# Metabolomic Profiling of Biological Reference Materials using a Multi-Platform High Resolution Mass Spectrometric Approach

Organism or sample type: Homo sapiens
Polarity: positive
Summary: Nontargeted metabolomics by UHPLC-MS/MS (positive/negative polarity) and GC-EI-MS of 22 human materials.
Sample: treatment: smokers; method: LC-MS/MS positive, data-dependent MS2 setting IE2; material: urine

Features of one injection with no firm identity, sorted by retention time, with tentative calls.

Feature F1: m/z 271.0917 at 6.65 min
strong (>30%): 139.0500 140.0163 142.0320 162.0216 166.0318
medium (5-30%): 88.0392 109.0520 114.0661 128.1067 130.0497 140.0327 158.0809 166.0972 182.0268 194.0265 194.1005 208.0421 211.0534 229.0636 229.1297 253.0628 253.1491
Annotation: Best ion formula, uncertain: C11H15N2O6+. This scan alone may not settle the call.

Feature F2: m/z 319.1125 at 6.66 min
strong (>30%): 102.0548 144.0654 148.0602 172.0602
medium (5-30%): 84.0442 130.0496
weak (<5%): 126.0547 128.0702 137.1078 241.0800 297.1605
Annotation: Tentatively CC(=O)NC(CCC(=O)O)C(=O)NC(CCC(=O)O)C(=O)O or a related isomer (C12H18N2O8, [M+H]+). Class: Carboxylic acids and derivatives.
Annotated peaks: 84.0442 C4H6NO+; 102.0548 C4H8NO2+; 130.0496 C5H8NO3+; 144.0654 C6H10NO3+; 148.0602 C5H10NO4+; 172.0602 C7H10NO4+
Chance of each structure for C12H18N2O8 [M+H]+: CC(=O)NC(CCC(=O)O)C(=O)NC(CCC(=O)O)C(=O)O 66%; none of these 34%

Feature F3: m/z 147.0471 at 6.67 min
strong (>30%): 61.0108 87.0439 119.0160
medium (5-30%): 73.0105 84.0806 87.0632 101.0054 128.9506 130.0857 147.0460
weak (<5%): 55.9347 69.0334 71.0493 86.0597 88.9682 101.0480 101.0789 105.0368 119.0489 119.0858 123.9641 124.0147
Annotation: Neutral losses: C2H4 to 119.0160, C2H6O to 101.0054. Fragments with one fitting formula: 87.0439 C4H7O2+. No confident formula. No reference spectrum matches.

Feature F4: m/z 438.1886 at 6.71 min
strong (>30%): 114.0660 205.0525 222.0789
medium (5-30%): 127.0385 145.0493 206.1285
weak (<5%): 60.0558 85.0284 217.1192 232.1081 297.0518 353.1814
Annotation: Fragments with one fitting formula: 145.0493 C6H9O4+, 127.0385 C6H7O3+, 114.0660 C4H8N3O+. No confident formula. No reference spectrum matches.

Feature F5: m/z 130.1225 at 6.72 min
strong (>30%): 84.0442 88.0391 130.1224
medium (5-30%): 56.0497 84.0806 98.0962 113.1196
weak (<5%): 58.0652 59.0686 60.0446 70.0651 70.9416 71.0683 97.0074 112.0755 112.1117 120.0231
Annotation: C7H16NO+; most likely C7H15NO as [M+H]+. No structure assigned.

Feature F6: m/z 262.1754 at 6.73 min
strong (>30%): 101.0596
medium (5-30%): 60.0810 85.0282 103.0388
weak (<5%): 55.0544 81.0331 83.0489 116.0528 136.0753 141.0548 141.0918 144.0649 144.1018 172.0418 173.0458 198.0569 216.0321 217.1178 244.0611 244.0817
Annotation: Best ion formula, uncertain: C11H24N3O4+. This ion alone may not settle the call.
Annotated peaks: 60.0810 C3H10N+; 85.0282 C4H5O2+; 101.0596 C5H9O2+; 103.0388 C4H7O3+

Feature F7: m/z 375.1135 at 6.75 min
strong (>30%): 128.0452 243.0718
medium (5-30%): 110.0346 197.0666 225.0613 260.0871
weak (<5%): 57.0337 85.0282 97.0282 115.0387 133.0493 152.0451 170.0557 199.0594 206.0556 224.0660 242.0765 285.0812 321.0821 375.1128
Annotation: Likely Nc1c(C(=O)NC(CC(=O)O)C(=O)O)ncn1C1OC(CO)C(O)C1O (C13H18N4O9, [M+H]+).
Annotated peaks: 110.0346 C4H4N3O+; 128.0452 C4H6N3O2+; 197.0666 C7H9N4O3+; 206.0556 C9H8N3O3+; 225.0613 C8H9N4O4+; 242.0765 C9H12N3O5+ (piece *C(=O)c1ncn(C2OC(CO)C(O)C2O)c1N); 243.0718 C8H11N4O5+ (piece *n1cnc(C(=O)NC(CC(=O)O)C(=O)O)c1N); 260.0871 C9H14N3O6+; 375.1128 precursor
Chance of each structure for C13H18N4O9 [M+H]+: Nc1c(C(=O)NC(CC(=O)O)C(=O)O)ncn1C1OC(CO)C(O)C1O 74%; none of these 26%

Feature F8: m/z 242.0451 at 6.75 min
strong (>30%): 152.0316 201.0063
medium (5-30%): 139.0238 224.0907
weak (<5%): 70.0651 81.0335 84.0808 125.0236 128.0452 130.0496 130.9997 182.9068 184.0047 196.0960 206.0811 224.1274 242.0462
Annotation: C8H13NNaO4S+; most likely C8H13NO4S as [M+Na]+. No structure assigned. Class: Carboxylic acids and derivatives.
Annotated peaks: 152.0316 C5H7NNaO3+ (loss of C3H6OS); 242.0462 precursor
Chance of each structure for C8H13NO4S [M+Na]+: N-acetylalliin, C=CCS(=O)CC(NC(C)=O)C(=O)O 12%; none of these 88%

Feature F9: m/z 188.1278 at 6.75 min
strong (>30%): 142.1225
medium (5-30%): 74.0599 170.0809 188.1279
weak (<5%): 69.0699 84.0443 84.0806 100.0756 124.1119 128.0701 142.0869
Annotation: [M+H]+ of C9H17NO3; probably 4-methyl-2-(2-oxopropylamino)pentanoic acid, CC(=O)CNC(CC(C)C)C(=O)O or a near isomer. Class: Carboxylic acids and derivatives.
Annotated peaks: 74.0599 C3H8NO+; 142.1225 C8H16NO+ (loss of CH2O2); 188.1279 precursor
Chance of each structure for C9H17NO3 [M+H]+: 4-methyl-2-(2-oxopropylamino)pentanoic acid, CC(=O)CNC(CC(C)C)C(=O)O 73%; CC(C)CC(NC(C)C=O)C(=O)O 6%; none of these 21%

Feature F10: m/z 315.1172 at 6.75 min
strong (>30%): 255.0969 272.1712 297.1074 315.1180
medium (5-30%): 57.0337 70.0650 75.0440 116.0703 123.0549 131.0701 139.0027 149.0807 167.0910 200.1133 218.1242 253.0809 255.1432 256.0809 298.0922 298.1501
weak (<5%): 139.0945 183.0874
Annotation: Neutral losses: H2O to 297.1074, C2H4O2 to 255.0969. Fragments with one fitting formula: 149.0807 C6H13O4+, 131.0701 C6H11O3+, 123.0549 C6H7N2O+, 116.0703 C5H10NO2+, 75.0440 C3H7O2+, 70.0650 C4H8N+, 57.0337 C3H5O+. No confident formula. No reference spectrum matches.

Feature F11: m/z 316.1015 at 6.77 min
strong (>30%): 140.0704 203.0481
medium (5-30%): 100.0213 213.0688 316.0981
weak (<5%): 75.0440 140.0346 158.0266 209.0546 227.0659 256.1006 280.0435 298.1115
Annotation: Neutral losses: C6H8O6 to 140.0704. Fragments with one fitting formula: 140.0704 C7H10NO2+. No confident formula. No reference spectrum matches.

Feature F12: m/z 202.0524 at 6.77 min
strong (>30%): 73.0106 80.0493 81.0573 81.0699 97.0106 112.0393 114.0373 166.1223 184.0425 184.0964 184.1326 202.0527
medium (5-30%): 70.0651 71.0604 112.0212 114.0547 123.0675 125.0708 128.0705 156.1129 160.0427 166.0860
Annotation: Best ion formula, uncertain: C8H12NO3S+. This spectrum alone may not be enough to confirm it.
Annotated peaks: 70.0651 C4H8N+; 73.0106 C3H5S+; 80.0493 C5H6N+; 81.0699 C6H9+; 97.0106 C5H5S+; 112.0212 C5H6NS+ (loss of C3H6O3); 112.0393 C5H6NO2+ (loss of C3H6OS); 114.0373 C5H8NS+ (loss of C3H4O3); 114.0547 C5H8NO2+ (loss of C3H4OS); 123.0675 C7H9NO+•; 128.0705 C6H10NO2+ (loss of C2H2OS); 160.0427 C6H10NO2S+ (loss of C2H2O); 184.0425 C8H10NO2S+ (loss of H2O); 202.0527 precursor

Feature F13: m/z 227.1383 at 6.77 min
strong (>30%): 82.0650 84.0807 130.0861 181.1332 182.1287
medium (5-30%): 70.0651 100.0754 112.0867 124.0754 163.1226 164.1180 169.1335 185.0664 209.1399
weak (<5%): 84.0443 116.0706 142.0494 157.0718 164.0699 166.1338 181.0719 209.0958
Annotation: C11H19N2O3+; most likely C11H18N2O3 as [M+H]+. No structure assigned. Class: Carboxylic acids and derivatives.
Annotated peaks: 70.0651 C4H8N+; 82.0650 C5H8N+; 84.0807 C5H10N+; 100.0754 C5H10NO+; 124.0754 C7H10NO+; 130.0861 C6H12NO2+ (loss of C5H7NO); 163.1226 C10H15N2+ (loss of CH2O2 + H2O); 169.1335 C9H17N2O+ (loss of C2H2O2); 181.1332 C10H17N2O+ (loss of CH2O2)
Chance of each structure for C11H18N2O3 [M+H]+: 2-amino-6-(pent-4-ynoylamino)hexanoic acid, C#CCCC(=O)NCCCCC(N)C(=O)O 15%; 6-amino-2-(furan-2-ylmethylamino)hexanoic acid, NCCCCC(NCc1ccco1)C(=O)O 14%; 2-amino-6-(furan-2-ylmethylamino)hexanoic acid, NC(CCCCNCc1ccco1)C(=O)O 8%; N6-(1-Methylcycloprop-2-enecarboxamido)lysine (CpK), CC1(C(=O)NCCCCC(N)C(=O)O)C=C1 6%; none of these 57%

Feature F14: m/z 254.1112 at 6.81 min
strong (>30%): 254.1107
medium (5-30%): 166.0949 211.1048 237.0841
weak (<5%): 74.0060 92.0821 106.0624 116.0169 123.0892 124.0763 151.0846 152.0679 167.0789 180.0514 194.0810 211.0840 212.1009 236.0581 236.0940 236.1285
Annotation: Likely N-acetylhomocitrulline, CC(=O)NC(CCCCNC(N)=O)C(=O)O (C9H17N3O4, [M+Na]+).
Annotated peaks: 123.0892 C5H12N2Na+; 151.0846 C6H12N2NaO+; 166.0949 C6H13N3NaO+ (loss of C3H4O3); 167.0789 C6H12N2NaO2+ (loss of C3H5NO2); 211.1048 C8H16N2NaO3+ (loss of HNCO); 212.1009 C7H15N3NaO3+ (loss of C2H2O); 237.0841 C9H14N2NaO4+ (loss of NH3); 254.1107 precursor
Chance of each structure for C9H17N3O4 [M+Na]+: N-acetylhomocitrulline, CC(=O)NC(CCCCNC(N)=O)C(=O)O 70%; none of these 30%

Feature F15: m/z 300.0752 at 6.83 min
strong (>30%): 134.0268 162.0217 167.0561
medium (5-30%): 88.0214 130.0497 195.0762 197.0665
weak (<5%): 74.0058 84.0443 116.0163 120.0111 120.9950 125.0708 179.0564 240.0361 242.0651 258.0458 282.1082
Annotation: Best ion formula, uncertain: C10H14N5O4S+.
Annotated peaks: 88.0214 C3H6NS+; 130.0497 C5H8NO3+; 134.0268 C4H8NO2S+; 162.0217 C5H8NO3S+; 167.0561 C6H7N4O2+; 195.0762 C9H11N2O3+; 197.0665 C7H9N4O3+

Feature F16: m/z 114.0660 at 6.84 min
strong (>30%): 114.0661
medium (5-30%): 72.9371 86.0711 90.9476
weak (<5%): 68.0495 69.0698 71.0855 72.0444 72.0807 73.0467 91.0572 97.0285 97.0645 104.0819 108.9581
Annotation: Ion formula C4H8N3O+; adduct and structure open. May be an in-source fragment.

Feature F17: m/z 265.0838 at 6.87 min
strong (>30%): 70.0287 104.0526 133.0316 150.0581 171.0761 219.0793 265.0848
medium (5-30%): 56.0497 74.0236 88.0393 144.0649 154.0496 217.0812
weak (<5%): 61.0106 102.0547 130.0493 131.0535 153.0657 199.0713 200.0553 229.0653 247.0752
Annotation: Likely CSCCC(NC(=O)CC(N)C(=O)O)C(=O)O (C9H16N2O5S, [M+H]+).
Annotated peaks: 56.0497 C3H6N+; 70.0287 C3H4NO+; 74.0236 C2H4NO2+; 88.0393 C3H6NO2+; 104.0526 C4H10NS+; 133.0316 C5H9O2S+ (piece *C(CCSC)C(=O)O); 144.0649 C6H10NO3+; 150.0581 C5H12NO2S+ (piece *NC(CCSC)C(=O)O); 154.0496 C7H8NO3+; 171.0761 C7H11N2O3+ (loss of C2H6O2S); 217.0812 C8H13N2O5+ (loss of CH4S); 219.0793 C8H15N2O3S+ (loss of CH2O2); 265.0848 precursor
Chance of each structure for C9H16N2O5S [M+H]+: CSCCC(NC(=O)CC(N)C(=O)O)C(=O)O 79%; none of these 21%

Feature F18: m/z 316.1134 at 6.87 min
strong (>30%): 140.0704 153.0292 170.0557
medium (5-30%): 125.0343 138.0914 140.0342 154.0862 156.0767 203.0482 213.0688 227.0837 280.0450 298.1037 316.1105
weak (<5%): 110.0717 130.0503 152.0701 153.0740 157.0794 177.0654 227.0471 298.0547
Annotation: C12H18N3O7+; most likely C12H17N3O7 as [M+H]+. No structure assigned. This scan alone may not settle the call.
Annotated peaks: 110.0717 C5H8N3+; 125.0343 C5H5N2O2+; 138.0914 C8H12NO+; 140.0342 C6H6NO3+; 140.0704 C7H10NO2+; 152.0701 C8H10NO2+; 153.0292 C6H5N2O3+; 154.0862 C8H12NO2+; 156.0767 C6H10N3O2+; 170.0557 C6H8N3O3+; 298.1037 C12H16N3O6+ (loss of H2O); 316.1105 precursor
Chance of each structure for C12H17N3O7 [M+H]+: COC1C(O)C(CO)OC1n1cc(CC(N)=O)c(=O)[nH]c1=O 32%; CC1(O)C(O)C(CO)OC1n1cc(CC(N)=O)c(=O)[nH]c1=O 11%; none of these 57%

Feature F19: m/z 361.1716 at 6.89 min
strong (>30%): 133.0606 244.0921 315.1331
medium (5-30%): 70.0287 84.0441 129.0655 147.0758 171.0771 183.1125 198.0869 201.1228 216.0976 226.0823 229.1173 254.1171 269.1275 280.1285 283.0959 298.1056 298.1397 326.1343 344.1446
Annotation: C14H25N4O7+; most likely C14H24N4O7 as [M+H]+. No structure assigned.
Annotated peaks: 70.0287 C3H4NO+; 84.0441 C4H6NO+; 129.0655 C5H9N2O2+; 133.0606 C4H9N2O3+; 147.0758 C5H11N2O3+; 171.0771 C7H11N2O3+; 183.1125 C9H15N2O2+; 198.0869 C8H12N3O3+; 201.1228 C9H17N2O3+; 216.0976 C8H14N3O4+; 226.0823 C9H12N3O4+; 229.1173 C10H17N2O4+; 244.0921 C9H14N3O5+; 280.1285 C13H18N3O4+ (loss of CH7NO3); 298.1397 C13H20N3O5+ (loss of CH5NO2); 326.1343 C14H20N3O6+ (loss of H2O + NH3); 344.1446 C14H22N3O7+ (loss of NH3)

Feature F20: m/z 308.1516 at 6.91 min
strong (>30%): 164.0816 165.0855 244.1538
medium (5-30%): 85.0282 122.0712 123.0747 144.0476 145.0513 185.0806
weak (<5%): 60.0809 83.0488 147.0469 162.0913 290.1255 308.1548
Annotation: C13H26NO5S+; most likely C13H25NO5S as [M+H]+. No structure assigned. This scan alone may not settle the call.
Annotated peaks: 83.0488 C5H7O+; 85.0282 C4H5O2+; 144.0476 C6H10NOS+; 145.0513 C9H7NO+•; 162.0913 C10H12NO+; 185.0806 C9H13O4+; 244.1538 C12H22NO4+ (loss of CH4OS); 308.1548 precursor

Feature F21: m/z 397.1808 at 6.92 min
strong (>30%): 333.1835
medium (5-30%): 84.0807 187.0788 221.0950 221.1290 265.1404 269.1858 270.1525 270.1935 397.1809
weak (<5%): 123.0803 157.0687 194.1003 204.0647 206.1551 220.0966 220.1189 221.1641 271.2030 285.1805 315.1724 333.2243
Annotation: Best ion formula, uncertain: C16H33N2O5S2+.
Annotated peaks: 84.0807 C5H10N+; 187.0788 C9H15O2S+; 221.0950 C8H17N2O3S+; 221.1641 C13H21N2O+; 265.1404 C11H25N2OS2+; 269.1858 C14H25N2O3+; 270.1525 C14H24NO2S+; 333.1835 C15H29N2O4S+ (loss of CH4OS); 397.1809 precursor

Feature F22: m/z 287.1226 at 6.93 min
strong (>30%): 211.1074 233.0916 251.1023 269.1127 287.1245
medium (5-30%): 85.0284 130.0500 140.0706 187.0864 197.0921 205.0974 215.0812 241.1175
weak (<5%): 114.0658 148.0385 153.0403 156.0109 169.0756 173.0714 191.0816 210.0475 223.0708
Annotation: Best ion formula, uncertain: C12H19N2O6+. This scan alone may not settle the call.
Annotated peaks: 85.0284 C4H5O2+; 130.0500 C5H8NO3+; 140.0706 C7H10NO2+; 187.0864 C11H11N2O+; 191.0816 C10H11N2O2+ (loss of C2H8O4); 197.0921 C9H13N2O3+ (loss of C3H6O3); 205.0974 C11H13N2O2+ (loss of CH6O4); 211.1074 C10H15N2O3+ (loss of C2H4O3); 215.0812 C12H11N2O2+ (loss of H8O4); 233.0916 C12H13N2O3+ (loss of 3 H2O); 241.1175 C11H17N2O4+ (loss of CH2O2); 251.1023 C12H15N2O4+ (loss of 2 H2O); 269.1127 C12H17N2O5+ (loss of H2O); 287.1245 precursor
